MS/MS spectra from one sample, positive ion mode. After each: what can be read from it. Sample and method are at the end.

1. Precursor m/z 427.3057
STRONG [above 25% of base peak] | 427.3029 [C24H43O6+ (precursor)], 316.1836, 315.1806 [C16H27O6+], 165.0919 [C10H13O2+], 133.0836, 121.0633 [C8H9O+]
WEAK [below 25%] | 397.1455, 384.3789, 384.1487, 379.8941, 369.0964, 363.2353, 334.2043, 316.2274, 296.9252, 277.2238, 271.1598, 237.1094, 233.1936, 227.1363, 210.1324, 209.9471, 209.1173 [C12H17O3+], 209.0885, 199.0596 [C9H11O5+], 183.0981, 177.1116, 170.0741, 167.9015, 151.1041, 147.0783, 137.1317 [C10H17+], 130.9959 [C4H3O5+], 117.0699 [C9H9+], 93.0703 [C7H9+], 89.0599
What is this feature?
Best ion formula, uncertain: C24H43O6+. Confidence 0.59. Retention 454 s.
Chance of each structure for C24H42O6 [M+H]+: CCCCC(CCC)OCCOCCOCCOCCOCCOc1ccccc1, p=0.21; CC(C)(C)CC(C)(C)c1ccc(OCCOCCOCCOCCOCCO)cc1, p=0.14; CCCCCCCCc1ccc(OCCOCCOCCOCCOCCO)cc1, p=0.06; CCCCCCCCOCCOCCOCCOCCOCCOc1ccccc1, p=0.06; CCCCCC(C)(C)c1ccc(OCCOCCOCCOCCOCCO)cc1, p=0.04; something else, p=0.49

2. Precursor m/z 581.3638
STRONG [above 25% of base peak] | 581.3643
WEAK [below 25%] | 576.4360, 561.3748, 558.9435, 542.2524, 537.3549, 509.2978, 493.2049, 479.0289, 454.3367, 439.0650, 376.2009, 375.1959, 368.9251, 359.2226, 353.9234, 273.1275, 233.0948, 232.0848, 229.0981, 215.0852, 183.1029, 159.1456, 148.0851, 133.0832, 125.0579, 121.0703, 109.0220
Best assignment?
Best ion formula, uncertain: C30H54NaO9+. Another ion of the same compound would help confirm this. Retention 456 s.

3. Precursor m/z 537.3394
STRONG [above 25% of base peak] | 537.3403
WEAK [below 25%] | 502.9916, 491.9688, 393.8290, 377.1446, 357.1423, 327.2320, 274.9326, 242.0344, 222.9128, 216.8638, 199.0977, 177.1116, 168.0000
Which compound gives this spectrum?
Composition C28H50NaO8+; not identified further. Another ion of the same compound would help confirm this. Retention 458 s.

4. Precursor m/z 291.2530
STRONG [above 25% of base peak] | 127.1095, 113.0950 [C7H13O+]
WEAK [below 25%] | 267.0060, 225.9441, 217.1773, 167.0614, 161.1169 [C8H17O3+], 161.0963, 145.1204, 114.0982, 112.8971, 110.1001, 109.1024, 105.0685 [C8H9+], 98.1029, 97.0980, 95.0836, 85.0603, 83.0873, 75.0444 [C3H7O2+]
What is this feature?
[M+H]+ of C16H34O4; best candidate, uncertain: Luperox 101, CC(C)(C)OOC(C)(C)CCC(C)(C)OOC(C)(C)C. A better scan would help confirm this. Confidence 0.55. Retention 472 s.
Chance of each structure for C16H34O4 [M+H]+: Luperox 101, CC(C)(C)OOC(C)(C)CCC(C)(C)OOC(C)(C)C, p=0.55; something else, p=0.45

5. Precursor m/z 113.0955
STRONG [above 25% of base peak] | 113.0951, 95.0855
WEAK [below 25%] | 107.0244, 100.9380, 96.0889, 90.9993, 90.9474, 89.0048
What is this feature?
Composition C7H13O+; not identified further. A better scan would help confirm this. Retention 472 s.

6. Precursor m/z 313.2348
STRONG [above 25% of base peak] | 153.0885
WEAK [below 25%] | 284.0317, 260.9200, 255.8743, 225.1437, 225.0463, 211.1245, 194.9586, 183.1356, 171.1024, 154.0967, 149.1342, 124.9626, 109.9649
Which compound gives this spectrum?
Best ion formula, uncertain: C18H33O4+. A better scan would help confirm this. Some main peaks are unassigned, so the spectrum may be mixed. Retention 474 s.

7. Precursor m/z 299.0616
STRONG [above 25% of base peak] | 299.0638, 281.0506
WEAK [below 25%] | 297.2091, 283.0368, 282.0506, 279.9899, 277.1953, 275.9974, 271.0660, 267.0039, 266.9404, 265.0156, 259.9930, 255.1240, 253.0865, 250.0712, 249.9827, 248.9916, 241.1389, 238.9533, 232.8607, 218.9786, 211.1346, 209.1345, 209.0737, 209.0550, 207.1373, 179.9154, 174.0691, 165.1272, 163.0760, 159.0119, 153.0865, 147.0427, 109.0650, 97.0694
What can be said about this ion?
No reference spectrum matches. No formula scored well. Precursor loses H2O to 281.0506, CO to 271.0660. Retention 476 s.

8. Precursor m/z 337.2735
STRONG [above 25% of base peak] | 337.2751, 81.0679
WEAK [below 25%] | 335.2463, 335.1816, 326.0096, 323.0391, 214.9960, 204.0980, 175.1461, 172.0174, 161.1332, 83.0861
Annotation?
Composition C21H37O3+; not identified further. Retention 479 s.

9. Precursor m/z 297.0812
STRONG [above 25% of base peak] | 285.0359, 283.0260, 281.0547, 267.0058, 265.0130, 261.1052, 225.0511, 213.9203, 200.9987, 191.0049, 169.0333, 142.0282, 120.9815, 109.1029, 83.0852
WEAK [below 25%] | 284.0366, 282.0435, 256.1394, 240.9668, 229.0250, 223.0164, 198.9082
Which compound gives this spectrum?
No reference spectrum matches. No formula scored well. Precursor loses HCl to 261.1052. Retention 480 s.

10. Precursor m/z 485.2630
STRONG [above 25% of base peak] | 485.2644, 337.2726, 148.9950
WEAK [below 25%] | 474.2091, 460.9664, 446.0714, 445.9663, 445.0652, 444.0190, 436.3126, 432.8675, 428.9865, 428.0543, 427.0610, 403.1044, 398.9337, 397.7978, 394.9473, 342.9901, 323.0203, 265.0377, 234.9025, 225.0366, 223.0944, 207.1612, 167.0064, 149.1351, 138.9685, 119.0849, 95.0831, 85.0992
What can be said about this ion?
Best ion formula, uncertain: C23H43NaO7P+. Retention 480 s.

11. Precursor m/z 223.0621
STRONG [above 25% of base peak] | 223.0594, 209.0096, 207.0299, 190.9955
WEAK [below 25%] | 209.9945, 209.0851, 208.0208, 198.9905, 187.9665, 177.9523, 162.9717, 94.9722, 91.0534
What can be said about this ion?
Reads as siloxane background ion. A better scan would help confirm this. Confidence 0.93. Retention 481 s.

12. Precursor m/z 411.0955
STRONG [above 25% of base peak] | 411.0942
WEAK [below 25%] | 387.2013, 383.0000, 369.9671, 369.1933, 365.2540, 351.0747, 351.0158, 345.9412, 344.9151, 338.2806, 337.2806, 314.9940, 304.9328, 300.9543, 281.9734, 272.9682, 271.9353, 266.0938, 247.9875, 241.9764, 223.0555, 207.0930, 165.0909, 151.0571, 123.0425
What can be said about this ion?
Best ion formula, uncertain: C22H16N2NaO5+. A better scan would help confirm this. Retention 483 s.

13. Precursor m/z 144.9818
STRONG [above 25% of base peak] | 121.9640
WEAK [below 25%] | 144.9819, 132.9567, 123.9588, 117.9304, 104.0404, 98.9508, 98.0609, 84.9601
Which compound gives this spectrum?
Best ion formula, uncertain: C2H7ClO3P+. A better scan would help confirm this. Some main peaks are unassigned, so the spectrum may be mixed. Retention 485 s.

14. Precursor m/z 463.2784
STRONG [above 25% of base peak] | 338.2785, 337.2754 [C21H37O3+], 183.0425
WEAK [below 25%] | 461.2889, 460.2882, 459.2159, 445.2650, 434.9919, 405.1815, 401.2419, 391.7022, 337.9307, 335.2579 [C21H35O3+], 328.0525, 312.2592, 301.0757, 263.2428, 262.9461, 235.1778, 221.1541, 201.0502 [C5H14O6P+], 184.0482, 181.9388, 179.1775, 165.1624, 155.0111, 147.0425, 139.1094, 127.0120, 116.9928, 113.0942, 111.1268, 109.1025, 107.0841 [C8H11+], 98.9827 [H4O4P+], 81.0695
Which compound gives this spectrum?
Best ion formula, uncertain: C23H44O7P+. Confidence 0.62. Retention 486 s.
Chance of each structure for C23H43O7P [M+H]+: CCCCCC=CCC=CCCCCCCCC(=O)OCC(O)COP(=O)(O)OCC, p=0.21; something else, p=0.79

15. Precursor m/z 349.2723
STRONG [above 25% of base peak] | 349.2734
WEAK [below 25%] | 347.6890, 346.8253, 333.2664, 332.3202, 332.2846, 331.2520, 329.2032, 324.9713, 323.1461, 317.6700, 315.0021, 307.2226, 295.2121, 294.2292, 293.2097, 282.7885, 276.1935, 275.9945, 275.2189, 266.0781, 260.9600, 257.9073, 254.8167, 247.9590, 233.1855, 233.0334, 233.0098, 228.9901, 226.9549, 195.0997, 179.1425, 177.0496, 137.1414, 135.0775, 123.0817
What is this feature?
Best ion formula, uncertain: C22H37O3+. Retention 501 s.

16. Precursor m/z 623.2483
STRONG [above 25% of base peak] | 623.2523 [C35H35N4O7+ (precursor)]
WEAK [below 25%] | 606.2534, 605.2245, 591.2123, 577.2576, 573.2733, 573.2161 [C34H29N4O5+ (loss of CH6O2)], 565.2053 [C32H29N4O6+ (loss of C3H6O)], 564.2347, 546.2125, 545.2164 [C33H29N4O4+ (loss of C2H6O3)], 536.2220, 529.2316 [C31H33N2O6+ (loss of C4H2N2O)], 518.2358, 518.1916, 517.2137 [C33H29N2O4+], 513.2402, 508.2367, 491.2115, 490.1997, 475.1774, 465.2368, 463.2116, 461.1888, 448.1886, 433.1662, 431.1448, 402.1805 [C24H24N3O3+], 386.0795, 381.2169 [C23H29N2O3+], 340.1411, 336.1370 [C24H18NO+], 318.1350, 259.1218 [C18H15N2+], 228.0976 [C9H14N3O4+], 157.0674
Which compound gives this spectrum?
Best ion formula, uncertain: C35H35N4O7+. A better scan would help confirm this. Confidence 0.81. Retention 502 s.

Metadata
Source: Citrus medica
Mass spectrometer: maXis 4G
Preparation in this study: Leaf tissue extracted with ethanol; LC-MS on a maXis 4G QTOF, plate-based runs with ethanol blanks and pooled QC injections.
Strain: Citron
Extract: ethanol
Material: leaf
Project: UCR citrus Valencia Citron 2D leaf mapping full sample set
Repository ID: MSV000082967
